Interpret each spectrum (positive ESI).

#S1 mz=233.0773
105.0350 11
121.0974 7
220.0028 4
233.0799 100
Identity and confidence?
Tentative composition C11H14NaO4+. This ion alone may not settle the call. Elutes at 211 s.

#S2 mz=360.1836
105.0113 9
105.0366 25
149.0605 8 C9H9O2+
162.9705 7
163.0476 15
163.0749 100 C10H11O2+
164.0405 3
164.0812 7
185.0229 8
222.1319 10 C9H20NO5+
299.1345 6
300.1681 6
322.8436 7
323.1091 6
Annotation?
Tentative composition C20H26NO5+. This scan alone may not settle the call. Confidence 0.86. Elutes at 322 s.
Candidates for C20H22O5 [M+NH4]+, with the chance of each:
- Di(propylene glycol) dibenzoate, CC(COCC(C)OC(=O)c1ccccc1)OC(=O)c1ccccc1, p=0.30
- 2-(2-benzoyloxypropoxy)propyl benzoate, CC(COC(=O)c1ccccc1)OCC(C)OC(=O)c1ccccc1, p=0.11
- other, p=0.59

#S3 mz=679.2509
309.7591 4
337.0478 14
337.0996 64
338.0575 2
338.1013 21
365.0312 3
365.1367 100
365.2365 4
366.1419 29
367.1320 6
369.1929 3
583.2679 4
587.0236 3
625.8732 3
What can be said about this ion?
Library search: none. Ranked ion formulas (unconfirmed): C40H39O10+ 0.18. Elutes at 302 s.

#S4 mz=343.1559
105.0313 13
163.0380 9 C9H7O3+
163.0755 100 C10H11O2+
163.1216 3
164.0760 18
192.0945 5
206.8792 5
210.1293 4
247.0661 4
251.1674 7
265.2108 3
265.2509 3
313.1841 3
341.2491 4
Annotation?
[M+H]+ of C20H22O5; best candidate, uncertain: Di(propylene glycol) dibenzoate, CC(COCC(C)OC(=O)c1ccccc1)OC(=O)c1ccccc1. This scan alone may not settle the call. Confidence 0.50. Elutes at 221 s.
Candidates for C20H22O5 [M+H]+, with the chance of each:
- Di(propylene glycol) dibenzoate, CC(COCC(C)OC(=O)c1ccccc1)OC(=O)c1ccccc1, p=0.50
- 2-(2-benzoyloxypropoxy)propyl benzoate, CC(COC(=O)c1ccccc1)OCC(C)OC(=O)c1ccccc1, p=0.07
- 3-(3-benzoyloxypropoxy)propyl benzoate, O=C(OCCCOCCCOC(=O)c1ccccc1)c1ccccc1, p=0.05
- other, p=0.38

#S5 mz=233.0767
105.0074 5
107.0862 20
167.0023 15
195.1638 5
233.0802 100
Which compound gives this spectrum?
Tentative composition C11H14NaO4+. This ion alone may not settle the call. Elutes at 224 s.

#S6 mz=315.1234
105.0355 13
124.1411 5
148.9994 3
149.0602 100 C9H9O2+ (*CCOC(=O)c1ccccc1)
150.0403 5
150.0624 19
167.1057 3
175.1464 6
197.0209 3
269.1391 6
308.8979 2
What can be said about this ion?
Likely Diethylene glycol dibenzoate, O=C(OCCOCCOC(=O)c1ccccc1)c1ccccc1 (C18H18O5, [M+H]+). Confidence 0.87. Elutes at 317 s.
Candidates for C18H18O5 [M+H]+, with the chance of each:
- Diethylene glycol dibenzoate, O=C(OCCOCCOC(=O)c1ccccc1)c1ccccc1, p=0.87
- other, p=0.13

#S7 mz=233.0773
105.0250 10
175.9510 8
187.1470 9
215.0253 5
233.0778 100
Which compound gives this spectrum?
Tentative composition C11H14NaO4+. This ion alone may not settle the call. Elutes at 207 s.

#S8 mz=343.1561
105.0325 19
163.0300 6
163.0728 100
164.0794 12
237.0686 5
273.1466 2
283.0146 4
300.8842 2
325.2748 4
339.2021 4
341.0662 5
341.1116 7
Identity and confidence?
Tentative composition C20H23O5+. This scan alone may not settle the call. Some main peaks are unassigned, so the spectrum may be mixed. Elutes at 220 s.

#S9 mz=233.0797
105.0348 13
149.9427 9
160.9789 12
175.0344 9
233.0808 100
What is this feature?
Tentative composition C11H14NaO4+. This ion alone may not settle the call. Elutes at 223 s.

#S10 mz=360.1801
105.0329 11 C7H5O+
155.1471 5
163.0746 100 C10H11O2+
163.2071 3
164.0792 13
189.0246 3
237.0840 4
317.1810 5
Identity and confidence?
[M+NH4]+ of C20H22O5; probably Di(propylene glycol) dibenzoate, CC(COCC(C)OC(=O)c1ccccc1)OC(=O)c1ccccc1 or a near isomer. Likely class: Benzene and substituted derivatives. This scan alone may not settle the call. Confidence 0.79. Elutes at 220 s.
Candidates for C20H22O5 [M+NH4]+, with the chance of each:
- Di(propylene glycol) dibenzoate, CC(COCC(C)OC(=O)c1ccccc1)OC(=O)c1ccccc1, p=0.46
- 2-(2-benzoyloxypropoxy)propyl benzoate, CC(COC(=O)c1ccccc1)OCC(C)OC(=O)c1ccccc1, p=0.19
- 2-(1-benzoyloxypropan-2-yloxy)propyl benzoate, CC(COC(=O)c1ccccc1)OC(C)COC(=O)c1ccccc1, p=0.09
- 3-(3-benzoyloxypropoxy)propyl benzoate, O=C(OCCCOCCCOC(=O)c1ccccc1)c1ccccc1, p=0.08
- other, p=0.18

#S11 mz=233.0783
99.9917 12
191.0716 16 C11H11O3+ (loss of H3NaO)
197.0158 7
199.0067 9
205.1803 5
233.0769 100 C11H14NaO4+ (precursor)
Which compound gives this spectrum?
Likely formula C11H14O4 ([M+Na]+, ion C11H14NaO4+). This ion alone may not settle the call. Confidence 0.70. Elutes at 243 s.

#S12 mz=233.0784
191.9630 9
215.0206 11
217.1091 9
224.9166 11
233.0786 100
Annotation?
Tentative composition C11H14NaO4+. This ion alone may not settle the call. Elutes at 243 s.

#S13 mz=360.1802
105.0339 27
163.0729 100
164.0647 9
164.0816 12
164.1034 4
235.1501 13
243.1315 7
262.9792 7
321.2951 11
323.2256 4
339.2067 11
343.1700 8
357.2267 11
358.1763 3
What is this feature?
Tentative composition C20H26NO5+. This scan alone may not settle the call. Some main peaks are unassigned, so the spectrum may be mixed. Elutes at 289 s.

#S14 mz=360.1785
163.0400 17 C9H7O3+
163.0758 100 C10H11O2+
164.0800 14
343.1479 7
Best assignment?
Tentative composition C20H26NO5+. Confidence 0.73. Elutes at 291 s.
Candidates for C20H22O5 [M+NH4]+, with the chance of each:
- Di(propylene glycol) dibenzoate, CC(COCC(C)OC(=O)c1ccccc1)OC(=O)c1ccccc1, p=0.18
- 3-(3-benzoyloxypropoxy)propyl benzoate, O=C(OCCCOCCCOC(=O)c1ccccc1)c1ccccc1, p=0.05
- 2-(2-benzoyloxypropoxy)propyl benzoate, CC(COC(=O)c1ccccc1)OCC(C)OC(=O)c1ccccc1, p=0.04
- 2-(1-benzoyloxypropan-2-yloxy)propyl benzoate, CC(COC(=O)c1ccccc1)OC(C)COC(=O)c1ccccc1, p=0.03
- other, p=0.70

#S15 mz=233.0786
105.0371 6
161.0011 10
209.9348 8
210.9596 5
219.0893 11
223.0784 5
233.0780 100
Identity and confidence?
Tentative composition C11H14NaO4+. This ion alone may not settle the call. Elutes at 249 s.

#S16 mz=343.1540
105.0360 6
163.0392 13 C9H7O3+
163.0750 100 C10H11O2+
164.0549 10
164.0782 6
165.0524 3
209.1071 2
233.0795 4
285.0533 4
341.2420 6
Which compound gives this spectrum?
[M+H]+ of C20H22O5; best candidate, uncertain: Di(propylene glycol) dibenzoate, CC(COCC(C)OC(=O)c1ccccc1)OC(=O)c1ccccc1. This scan alone may not settle the call. Confidence 0.56. Elutes at 256 s.
Candidates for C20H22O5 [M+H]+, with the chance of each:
- Di(propylene glycol) dibenzoate, CC(COCC(C)OC(=O)c1ccccc1)OC(=O)c1ccccc1, p=0.56
- 2-(2-benzoyloxypropoxy)propyl benzoate, CC(COC(=O)c1ccccc1)OCC(C)OC(=O)c1ccccc1, p=0.07
- 3-(3-benzoyloxypropoxy)propyl benzoate, O=C(OCCCOCCCOC(=O)c1ccccc1)c1ccccc1, p=0.05
- other, p=0.32

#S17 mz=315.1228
105.0310 19
141.1223 6
149.0596 100 C9H9O2+
150.0429 6
150.0663 13
151.0505 11
259.0946 2
273.2265 5
275.1399 4
279.1923 4
279.2215 5
281.0923 5
What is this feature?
Likely formula C18H18O5 ([M+H]+, ion C18H19O5+). This scan alone may not settle the call. Confidence 0.80. Elutes at 314 s.
Candidates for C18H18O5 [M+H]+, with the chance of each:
- Diethylene glycol dibenzoate, O=C(OCCOCCOC(=O)c1ccccc1)c1ccccc1, p=0.23
- other, p=0.77

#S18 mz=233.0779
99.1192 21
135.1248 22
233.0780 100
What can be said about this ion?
Tentative composition C11H14NaO4+. This ion alone may not settle the call. Elutes at 244 s.

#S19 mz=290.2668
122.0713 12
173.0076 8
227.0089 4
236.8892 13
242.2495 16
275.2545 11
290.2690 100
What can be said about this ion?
Tentative composition C16H36NO3+. This ion alone may not settle the call. Elutes at 285 s.

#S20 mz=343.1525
105.0314 16
106.0250 6
140.0294 5
151.0716 4
163.0114 5
163.0766 100 C10H11O2+
164.0842 15
227.1682 3
273.1645 3
308.2140 6
327.0001 3
332.2220 3
341.0483 6
341.2093 3
Identity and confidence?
[M+H]+ of C20H22O5; best candidate, uncertain: Di(propylene glycol) dibenzoate, CC(COCC(C)OC(=O)c1ccccc1)OC(=O)c1ccccc1. This scan alone may not settle the call. Confidence 0.59. Elutes at 255 s.
Candidates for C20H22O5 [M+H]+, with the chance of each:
- Di(propylene glycol) dibenzoate, CC(COCC(C)OC(=O)c1ccccc1)OC(=O)c1ccccc1, p=0.59
- 2-(2-benzoyloxypropoxy)propyl benzoate, CC(COC(=O)c1ccccc1)OCC(C)OC(=O)c1ccccc1, p=0.06
- 3-(3-benzoyloxypropoxy)propyl benzoate, O=C(OCCCOCCCOC(=O)c1ccccc1)c1ccccc1, p=0.06
- other, p=0.29

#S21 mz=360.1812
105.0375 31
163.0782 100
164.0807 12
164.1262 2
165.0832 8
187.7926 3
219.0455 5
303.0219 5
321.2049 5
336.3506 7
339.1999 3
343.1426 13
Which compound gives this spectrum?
Tentative composition C20H26NO5+. This scan alone may not settle the call. Some main peaks are unassigned, so the spectrum may be mixed. Elutes at 224 s.

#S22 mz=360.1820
105.0375 28
109.1005 9 C8H13+
123.0408 6
163.0395 5 C9H7O3+
163.0772 100 C10H11O2+
164.0692 5 C9H10NO2+
164.0888 14
165.0820 4
315.1696 9
339.2192 8
340.2368 3
341.2044 5
343.1469 4
356.2640 5
What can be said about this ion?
Tentative composition C20H26NO5+. This scan alone may not settle the call. Confidence 0.78. Elutes at 321 s.

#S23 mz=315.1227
105.0348 30 C7H5O+
148.9709 4
149.0248 15 C8H5O3+
149.0599 100 C9H9O2+
149.0951 5 C10H13O+
150.0128 5
150.0573 12
193.0807 4
Identity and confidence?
[M+H]+ of C18H18O5; probably Diethylene glycol dibenzoate, O=C(OCCOCCOC(=O)c1ccccc1)c1ccccc1 or a near isomer. Confidence 0.88. Elutes at 282 s.
Candidates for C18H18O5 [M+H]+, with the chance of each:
- Diethylene glycol dibenzoate, O=C(OCCOCCOC(=O)c1ccccc1)c1ccccc1, p=0.46
- other, p=0.54

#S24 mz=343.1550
105.0330 27 C7H5O+ benzoyl
143.1091 6
163.0769 100 C10H11O2+ (*CC(C)OC(=O)c1ccccc1)
164.0645 5
164.0871 15
229.0568 5
231.0457 3
235.0766 5
240.2041 5
283.0667 4
296.8989 5
308.1613 4
341.0180 6
341.2047 4
Which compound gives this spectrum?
Likely Di(propylene glycol) dibenzoate, CC(COCC(C)OC(=O)c1ccccc1)OC(=O)c1ccccc1 (C20H22O5, [M+H]+). Confidence 0.83. Elutes at 187 s.
Candidates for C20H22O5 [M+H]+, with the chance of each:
- Di(propylene glycol) dibenzoate, CC(COCC(C)OC(=O)c1ccccc1)OC(=O)c1ccccc1, p=0.83
- other, p=0.17

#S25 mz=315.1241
105.0328 14 C7H5O+
148.9681 4
149.0052 4
149.0604 100 C9H9O2+
150.0128 4
150.0563 12
151.0631 3
222.9980 3
263.0577 3
264.1421 3
267.0156 4
273.2071 2
275.1430 3
280.1801 4
Best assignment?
Tentative composition C18H19O5+. This scan alone may not settle the call. Confidence 0.76. Elutes at 178 s.

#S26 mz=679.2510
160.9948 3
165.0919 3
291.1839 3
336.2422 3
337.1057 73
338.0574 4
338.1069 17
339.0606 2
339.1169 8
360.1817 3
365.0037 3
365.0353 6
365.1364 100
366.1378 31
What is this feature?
Tentative composition C35H35N8O5S+. This scan alone may not settle the call. Confidence 0.54. Elutes at 206 s.
Candidates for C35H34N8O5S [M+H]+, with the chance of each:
- [C-]#[N+]C(=Cc1cc2c(s1)-c1ccc(N(C)CCOC(=O)NCc3ccc(COc4nc(N)nc5nc[nH]c45)cc3)cc1C2(C)C)C(=O)OC, p=0.13
- COC(=O)C(C#N)=Cc1cc2c(s1)-c1ccc(N(C)CCOC(=O)NCc3ccc(COc4nc(N)nc5nc[nH]c45)cc3)cc1C2(C)C, p=0.07
- other, p=0.80

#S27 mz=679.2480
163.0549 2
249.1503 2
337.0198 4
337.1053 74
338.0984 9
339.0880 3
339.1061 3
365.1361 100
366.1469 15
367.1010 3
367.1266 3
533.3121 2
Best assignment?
Tentative composition C35H35N8O5S+. This scan alone may not settle the call. Confidence 0.60. Elutes at 205 s.
Candidates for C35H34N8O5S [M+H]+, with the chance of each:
- [C-]#[N+]C(=Cc1cc2c(s1)-c1ccc(N(C)CCOC(=O)NCc3ccc(COc4nc(N)nc5nc[nH]c45)cc3)cc1C2(C)C)C(=O)OC, p=0.16
- COC(=O)C(C#N)=Cc1cc2c(s1)-c1ccc(N(C)CCOC(=O)NCc3ccc(COc4nc(N)nc5nc[nH]c45)cc3)cc1C2(C)C, p=0.09
- other, p=0.75

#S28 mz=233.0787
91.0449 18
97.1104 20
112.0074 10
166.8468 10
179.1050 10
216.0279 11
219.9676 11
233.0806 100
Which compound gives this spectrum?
Tentative composition C11H14NaO4+. This ion alone may not settle the call. Elutes at 212 s.

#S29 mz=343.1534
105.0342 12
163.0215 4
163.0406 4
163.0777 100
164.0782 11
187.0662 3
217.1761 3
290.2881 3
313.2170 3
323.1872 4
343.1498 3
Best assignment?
The ion is C20H23O5+. This scan alone may not settle the call. Some main peaks are unassigned, so the spectrum may be mixed. Elutes at 319 s.

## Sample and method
Instrument: maXis
Study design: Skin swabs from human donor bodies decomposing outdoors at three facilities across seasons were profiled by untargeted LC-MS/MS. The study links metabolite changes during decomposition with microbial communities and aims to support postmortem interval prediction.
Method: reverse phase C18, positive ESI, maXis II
Run type: blank
Title: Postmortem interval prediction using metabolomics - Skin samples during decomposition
